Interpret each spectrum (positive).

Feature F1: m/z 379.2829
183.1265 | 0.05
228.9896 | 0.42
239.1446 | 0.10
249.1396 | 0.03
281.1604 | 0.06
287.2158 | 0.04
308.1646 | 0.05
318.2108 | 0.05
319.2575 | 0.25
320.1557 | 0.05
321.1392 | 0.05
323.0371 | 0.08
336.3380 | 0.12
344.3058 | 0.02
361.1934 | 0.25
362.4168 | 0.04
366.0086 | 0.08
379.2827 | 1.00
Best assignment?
Ion formula probably C21H40NaO4+. This ion alone may not settle the call. Some main peaks are unassigned, so the spectrum may be mixed. Eluted at 23.8 min.

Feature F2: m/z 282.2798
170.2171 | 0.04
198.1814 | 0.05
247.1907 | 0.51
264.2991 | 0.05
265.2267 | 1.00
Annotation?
Ion formula probably C18H36NO+. This scan alone may not settle the call. Some main peaks are unassigned, so the spectrum may be mixed. Eluted at 24.1 min.

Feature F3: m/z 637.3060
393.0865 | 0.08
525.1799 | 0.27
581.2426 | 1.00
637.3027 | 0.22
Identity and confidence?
Formula candidates: C29H49O15+ (95% of fragment height). Top candidate: [M+H]+ of C29H48O15. Under C29H49O15+: peaks explained: 581.2426 C25H41O15+, 525.1799 C21H33O15+, 393.0865 C11H21O15+. Losses from the precursor: C4H8 to 581.2426. Eluted at 24.2 min.

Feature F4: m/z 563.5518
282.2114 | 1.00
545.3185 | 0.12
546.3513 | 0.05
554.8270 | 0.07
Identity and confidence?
Ion formula probably C36H71N2O2+. This ion alone may not settle the call. Eluted at 23.1 min.

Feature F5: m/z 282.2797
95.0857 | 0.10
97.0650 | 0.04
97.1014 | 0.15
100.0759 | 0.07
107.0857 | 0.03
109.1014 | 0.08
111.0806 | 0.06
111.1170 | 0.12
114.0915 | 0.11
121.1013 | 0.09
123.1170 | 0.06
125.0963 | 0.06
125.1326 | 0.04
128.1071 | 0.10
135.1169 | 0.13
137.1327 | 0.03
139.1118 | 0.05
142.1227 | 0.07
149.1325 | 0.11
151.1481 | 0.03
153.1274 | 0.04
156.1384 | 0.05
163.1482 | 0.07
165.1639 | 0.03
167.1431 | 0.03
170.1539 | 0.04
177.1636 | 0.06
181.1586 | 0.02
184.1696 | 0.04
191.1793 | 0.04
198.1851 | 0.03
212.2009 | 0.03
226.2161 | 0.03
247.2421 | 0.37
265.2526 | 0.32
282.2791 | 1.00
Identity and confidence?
Tentatively the lipid FA 18:1 amide (C18H35NO, [M+H]+). Estimated probability 0.61. Eluted at 23.0 min.
Peaks:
- m/z 95.0857 C7H11+
- m/z 97.0650 C6H9O+
- m/z 97.1014 C7H13+
- m/z 100.0759 C5H10NO+
- m/z 107.0857 C8H11+
- m/z 109.1014 C8H13+
- m/z 111.0806 C7H11O+
- m/z 111.1170 C8H15+
- m/z 114.0915 C6H12NO+
- m/z 121.1013 C9H13+
- m/z 123.1170 C9H15+
- m/z 125.0963 C8H13O+
- m/z 125.1326 C9H17+
- m/z 128.1071 C7H14NO+
- m/z 135.1169 C10H15+
- m/z 137.1327 C10H17+
- m/z 139.1118 C9H15O+
- m/z 142.1227 C8H16NO+
- m/z 149.1325 C11H17+
- m/z 151.1481 C11H19+
- m/z 153.1274 C10H17O+
- m/z 156.1384 C9H18NO+
- m/z 165.1639 C12H21+
- m/z 167.1431 C11H19O+
- m/z 170.1539 C10H20NO+
- m/z 181.1586 C12H21O+
- m/z 184.1696 C11H22NO+ (loss of C7H14)
- m/z 198.1851 C12H24NO+ (loss of C6H12)
- m/z 212.2009 C13H26NO+ (loss of C5H10)
- m/z 226.2161 C14H28NO+ (loss of C4H8)
- m/z 247.2421 C18H31+ (loss of H2O + NH3)
- m/z 265.2526 C18H33O+ (loss of NH3)
- m/z 282.2791 precursor

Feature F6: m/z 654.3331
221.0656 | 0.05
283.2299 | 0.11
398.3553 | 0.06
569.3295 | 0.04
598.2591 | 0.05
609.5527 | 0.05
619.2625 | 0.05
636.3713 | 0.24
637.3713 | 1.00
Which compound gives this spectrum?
Ion formula probably C33H54NO8P2+. This scan alone may not settle the call. Eluted at 23.2 min.

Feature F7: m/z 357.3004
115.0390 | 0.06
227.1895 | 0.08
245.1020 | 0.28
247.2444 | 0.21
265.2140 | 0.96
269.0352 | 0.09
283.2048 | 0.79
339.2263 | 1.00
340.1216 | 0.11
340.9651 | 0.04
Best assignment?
Ion formula C21H41O4+; adduct and structure open. This scan alone may not settle the call. Some main peaks are unassigned, so the spectrum may be mixed. Eluted at 23.5 min.

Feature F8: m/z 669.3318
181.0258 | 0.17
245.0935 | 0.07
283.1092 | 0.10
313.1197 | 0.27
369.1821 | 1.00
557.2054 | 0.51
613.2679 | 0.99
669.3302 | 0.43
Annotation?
Formula candidates: C41H46N2NaO5+ (100% of fragment height). Losses from the precursor: C4H8 to 613.2679. Eluted at 23.5 min.

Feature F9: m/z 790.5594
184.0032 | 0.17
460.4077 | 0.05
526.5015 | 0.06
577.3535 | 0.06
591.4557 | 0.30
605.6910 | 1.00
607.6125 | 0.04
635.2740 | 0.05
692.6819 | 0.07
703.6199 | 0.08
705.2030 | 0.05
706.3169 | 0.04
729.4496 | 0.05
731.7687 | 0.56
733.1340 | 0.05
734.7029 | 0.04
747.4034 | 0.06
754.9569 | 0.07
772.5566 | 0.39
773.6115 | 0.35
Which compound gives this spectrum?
Ion formula probably C42H81NO10P+. This scan alone may not settle the call. Some main peaks are unassigned, so the spectrum may be mixed. Eluted at 23.6 min.

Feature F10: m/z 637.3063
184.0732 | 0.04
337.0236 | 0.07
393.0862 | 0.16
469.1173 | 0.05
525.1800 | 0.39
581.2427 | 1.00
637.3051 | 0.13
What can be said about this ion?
Ion formula probably C33H51O8P2+. This ion alone may not settle the call. Estimated probability 0.72. Eluted at 23.2 min.
Peaks:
- m/z 337.0236 C11H15O8P2+
- m/z 393.0862 C15H23O8P2+
- m/z 469.1173 C21H27O8P2+
- m/z 525.1800 C25H35O8P2+
- m/z 581.2427 C29H43O8P2+ (loss of C4H8)
- m/z 637.3051 precursor

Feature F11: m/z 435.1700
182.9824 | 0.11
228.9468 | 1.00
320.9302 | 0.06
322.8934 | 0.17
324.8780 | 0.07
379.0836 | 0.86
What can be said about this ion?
Ion formula probably C19H33O7P2+. This scan alone may not settle the call. Eluted at 23.7 min.

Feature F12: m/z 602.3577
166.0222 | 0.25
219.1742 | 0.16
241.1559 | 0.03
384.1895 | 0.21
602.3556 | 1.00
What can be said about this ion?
Likely Cn1c(=O)n(Cc2cc(C(C)(C)C)c(O)c(C(C)(C)C)c2)c(=O)n(Cc2cc(C(C)(C)C)c(O)c(C(C)(C)C)c2)c1=O (C34H49N3O5, [M+Na]+). Class: Benzene and substituted derivatives. Estimated probability 0.77. Eluted at 23.7 min.
Peaks:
- m/z 166.0222 C4H5N3NaO3+
- m/z 219.1742 C15H23O+ from *Cc1cc(C(C)(C)C)c(O)c(C(C)(C)C)c1
- m/z 384.1895 C19H27N3NaO4+
- m/z 602.3556 precursor
Candidates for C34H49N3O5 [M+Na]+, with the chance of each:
- 0.77 Cn1c(=O)n(Cc2cc(C(C)(C)C)c(O)c(C(C)(C)C)c2)c(=O)n(Cc2cc(C(C)(C)C)c(O)c(C(C)(C)C)c2)c1=O
- 0.23 not listed

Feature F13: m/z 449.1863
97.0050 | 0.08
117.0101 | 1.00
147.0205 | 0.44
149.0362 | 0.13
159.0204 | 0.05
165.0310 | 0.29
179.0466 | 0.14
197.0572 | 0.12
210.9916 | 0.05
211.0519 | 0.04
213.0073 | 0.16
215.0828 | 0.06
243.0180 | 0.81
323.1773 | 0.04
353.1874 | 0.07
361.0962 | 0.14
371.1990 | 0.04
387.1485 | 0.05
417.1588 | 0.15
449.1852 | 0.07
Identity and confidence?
Ion formula probably C20H35O7P2+. Estimated probability 0.58. Eluted at 24.3 min.
Peaks:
- m/z 97.0050 CH6O3P+
- m/z 147.0205 C5H8O3P+
- m/z 149.0362 C5H10O3P+
- m/z 159.0204 C6H8O3P+
- m/z 165.0310 C5H10O4P+
- m/z 179.0466 C6H12O4P+
- m/z 210.9916 C5H9O5P2+
- m/z 211.0519 C10H12O3P+
- m/z 213.0073 C5H11O5P2+
- m/z 215.0828 C10H16O3P+
- m/z 243.0180 C6H13O6P2+
- m/z 323.1773 C18H28O3P+
- m/z 353.1874 C19H30O4P+ (loss of CH5O3P)
- m/z 361.0962 C15H23O6P2+ (loss of C5H12O)
- m/z 387.1485 C18H29O5P2+ (loss of C2H6O2)
- m/z 417.1588 C19H31O6P2+ (loss of CH4O)
- m/z 449.1852 precursor

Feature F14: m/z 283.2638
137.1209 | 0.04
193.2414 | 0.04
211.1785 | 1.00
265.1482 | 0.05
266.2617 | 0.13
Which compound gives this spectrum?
Ion formula probably C18H35O2+. Some main peaks are unassigned, so the spectrum may be mixed. Eluted at 24.1 min.

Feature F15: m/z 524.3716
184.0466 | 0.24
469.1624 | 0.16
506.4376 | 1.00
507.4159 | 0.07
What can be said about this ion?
Ion formula probably C26H55NO7P+. Some main peaks are unassigned, so the spectrum may be mixed. Eluted at 23.2 min.

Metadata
Source: Homo sapiens
Mass spectrometer: LTQ Orbitrap Velos
Preparation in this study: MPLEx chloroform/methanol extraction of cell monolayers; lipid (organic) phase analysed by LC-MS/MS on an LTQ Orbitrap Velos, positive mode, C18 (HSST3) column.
Material: cultured lung cells, lipid extract
Strain: Calu-3
Extract: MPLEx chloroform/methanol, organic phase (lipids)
Treatment: mock infection
Method: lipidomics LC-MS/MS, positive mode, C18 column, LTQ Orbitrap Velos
Time: 12 h
Title: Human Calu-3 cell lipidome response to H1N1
